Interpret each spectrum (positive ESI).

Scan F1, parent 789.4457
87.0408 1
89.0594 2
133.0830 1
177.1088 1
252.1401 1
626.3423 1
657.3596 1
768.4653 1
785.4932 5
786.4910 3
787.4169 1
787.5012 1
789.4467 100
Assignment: Ion formula probably C34H70NaO18+. This ion alone may not settle the call. RT 195 s.

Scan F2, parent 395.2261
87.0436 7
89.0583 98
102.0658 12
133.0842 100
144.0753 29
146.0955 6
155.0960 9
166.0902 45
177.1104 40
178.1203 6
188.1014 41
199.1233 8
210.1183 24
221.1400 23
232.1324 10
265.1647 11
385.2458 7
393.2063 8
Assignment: Small ions: 146.0955 C10H12N+, 144.0753 C5H10N3O2+, 89.0583 C4H9O2+, 87.0436 C4H7O2+. RT 195 s.

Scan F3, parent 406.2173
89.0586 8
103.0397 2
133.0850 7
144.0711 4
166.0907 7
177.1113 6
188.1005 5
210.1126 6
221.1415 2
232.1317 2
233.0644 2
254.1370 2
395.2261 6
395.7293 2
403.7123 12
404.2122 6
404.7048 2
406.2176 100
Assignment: Ion formula probably C20H33NNaO6+. This ion alone may not settle the call. RT 195 s.

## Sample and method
Species: Homo sapiens
MS platform: maXis
Study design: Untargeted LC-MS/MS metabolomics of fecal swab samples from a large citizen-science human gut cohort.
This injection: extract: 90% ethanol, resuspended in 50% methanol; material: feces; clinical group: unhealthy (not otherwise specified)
Project: AmericanGut3K dataset
Tags: Fecal
MassIVE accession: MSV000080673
